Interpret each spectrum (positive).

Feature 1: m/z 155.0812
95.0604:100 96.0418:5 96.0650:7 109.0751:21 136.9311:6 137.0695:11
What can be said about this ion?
C7H11N2O2+; most likely C7H10N2O2 as [M+H]+. No structure assigned. A better scan would help confirm this. RT 0.3 min.
Assigned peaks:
109.0751 = C6H9N2+ (CH2O2 lost)
95.0604 = C5H7N2+ (C2H4O2 lost)

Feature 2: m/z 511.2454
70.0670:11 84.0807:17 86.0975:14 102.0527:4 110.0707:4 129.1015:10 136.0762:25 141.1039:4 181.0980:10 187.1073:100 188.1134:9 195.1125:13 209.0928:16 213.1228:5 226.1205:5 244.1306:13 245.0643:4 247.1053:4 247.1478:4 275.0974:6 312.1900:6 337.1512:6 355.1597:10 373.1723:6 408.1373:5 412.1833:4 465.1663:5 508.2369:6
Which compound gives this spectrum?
Small ions: 136.0762 C8H10NO+, 84.0807 C5H10N+. RT 2.9 min.

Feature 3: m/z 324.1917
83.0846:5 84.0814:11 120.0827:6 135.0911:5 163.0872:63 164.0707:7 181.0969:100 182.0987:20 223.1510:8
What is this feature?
Ranked ion formulas (unconfirmed): C16H26N3O4+ 0.85. Top candidate: [M+H]+ of C16H25N3O4. Under C16H26N3O4+: fragment formulas: 181.0969 C9H13N2O2+, 164.0707 C9H10NO2+, 163.0872 C9H11N2O+, 135.0911 C8H11N2+, 84.0814 C5H10N+, 83.0846 C6H11+. RT 3.0 min.

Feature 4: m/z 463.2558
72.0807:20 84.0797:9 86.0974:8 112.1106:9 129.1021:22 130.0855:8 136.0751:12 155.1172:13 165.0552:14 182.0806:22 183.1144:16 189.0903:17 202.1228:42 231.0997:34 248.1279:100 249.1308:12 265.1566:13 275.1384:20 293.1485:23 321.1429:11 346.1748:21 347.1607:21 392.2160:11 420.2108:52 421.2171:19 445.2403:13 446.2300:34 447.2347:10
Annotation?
C23H35N4O6+; most likely C23H34N4O6 as [M+H]+. No structure assigned. RT 3.2 min.
Assigned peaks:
446.2300 = C23H32N3O6+ (NH3 lost)
420.2108 = C21H30N3O6+ (C2H5N lost)
392.2160 = C20H30N3O5+ (C3H5NO lost)
347.1607 = C18H23N2O5+ (C5H12N2O lost)
346.1748 = C18H24N3O4+ (C5H11NO2 lost)
321.1429 = C16H21N2O5+ (C7H14N2O lost)
293.1485 = C15H21N2O4+ (C8H14N2O2 lost)
275.1384 = C15H19N2O3+ (C8H16N2O3 lost)
265.1566 = C17H19N3+•
248.1279 = C14H18NO3+
231.0997 = C12H13N3O2+•
202.1228 = C13H16NO+
189.0903 = C12H13O2+
182.0806 = C9H12NO3+
165.0552 = C9H9O3+
155.1172 = C8H15N2O+
136.0751 = C8H10NO+
130.0855 = C6H12NO2+
129.1021 = C6H13N2O+
72.0807 = C4H10N+

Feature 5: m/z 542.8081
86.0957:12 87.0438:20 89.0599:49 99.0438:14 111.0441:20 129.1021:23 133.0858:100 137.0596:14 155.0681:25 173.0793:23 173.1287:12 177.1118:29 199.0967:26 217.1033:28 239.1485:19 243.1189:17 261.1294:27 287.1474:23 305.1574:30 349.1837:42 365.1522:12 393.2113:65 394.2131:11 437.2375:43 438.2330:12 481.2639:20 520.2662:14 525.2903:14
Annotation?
Small ions: 133.0858 C6H13O3+, 129.1021 C6H13N2O+, 111.0441 C6H7O2+, 89.0599 C4H9O2+, 87.0438 C4H7O2+, 86.0957 C5H12N+. RT 3.8 min.

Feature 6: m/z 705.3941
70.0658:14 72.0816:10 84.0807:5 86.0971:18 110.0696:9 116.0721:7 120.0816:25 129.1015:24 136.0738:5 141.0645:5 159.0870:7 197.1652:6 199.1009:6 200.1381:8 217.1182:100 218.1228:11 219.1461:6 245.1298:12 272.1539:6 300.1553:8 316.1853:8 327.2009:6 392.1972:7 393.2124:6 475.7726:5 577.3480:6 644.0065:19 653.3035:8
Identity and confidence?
Small ions: 86.0971 C5H12N+, 84.0807 C5H10N+, 70.0658 C4H8N+. RT 4.3 min.

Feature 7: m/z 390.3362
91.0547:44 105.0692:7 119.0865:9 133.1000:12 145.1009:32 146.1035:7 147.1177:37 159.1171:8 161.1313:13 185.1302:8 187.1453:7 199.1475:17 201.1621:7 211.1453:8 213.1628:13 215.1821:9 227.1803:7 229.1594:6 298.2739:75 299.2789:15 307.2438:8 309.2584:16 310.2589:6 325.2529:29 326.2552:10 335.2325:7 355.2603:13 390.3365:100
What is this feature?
Tentative composition C25H44NO2+. RT 5.7 min.
Assigned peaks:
390.3365 = precursor
309.2584 = C23H33+ (C2H11NO2 lost)
298.2739 = C18H36NO2+ (C7H8 lost)
213.1628 = C16H21+ (C9H23NO2 lost)
199.1475 = C15H19+ (C10H25NO2 lost)
159.1171 = C12H15+
147.1177 = C11H15+
145.1009 = C11H13+
105.0692 = C8H9+
91.0547 = C7H7+

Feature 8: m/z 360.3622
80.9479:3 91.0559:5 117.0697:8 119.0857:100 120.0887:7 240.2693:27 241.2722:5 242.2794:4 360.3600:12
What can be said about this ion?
[M]+ of C25H46N; a weak lead is (4-ethylphenyl)methyl-dimethyl-tetradecylazanium, CCCCCCCCCCCCCC[N+](C)(C)Cc1ccc(CC)cc1 or something close to it. RT 7.1 min.
Assigned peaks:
360.3600 = precursor
240.2693 = C16H34N+ (C9H12 lost)
119.0857 = C9H11+
117.0697 = C9H9+
Possible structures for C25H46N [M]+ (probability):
(4-ethylphenyl)methyl-dimethyl-tetradecylazanium, CCCCCCCCCCCCCC[N+](C)(C)Cc1ccc(CC)cc1, p=0.62
none of these, p=0.38

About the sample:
Species: Homo sapiens
MS platform: maXis
Study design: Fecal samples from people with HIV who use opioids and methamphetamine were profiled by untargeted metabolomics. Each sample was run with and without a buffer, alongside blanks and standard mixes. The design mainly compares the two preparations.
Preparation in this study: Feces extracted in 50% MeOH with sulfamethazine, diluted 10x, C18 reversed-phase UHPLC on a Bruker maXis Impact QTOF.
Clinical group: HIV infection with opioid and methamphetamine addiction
Method: C18 RP-UHPLC, Bruker maXis Impact
Extract: 50% methanol
Treatment: with buffer
Material: feces
Data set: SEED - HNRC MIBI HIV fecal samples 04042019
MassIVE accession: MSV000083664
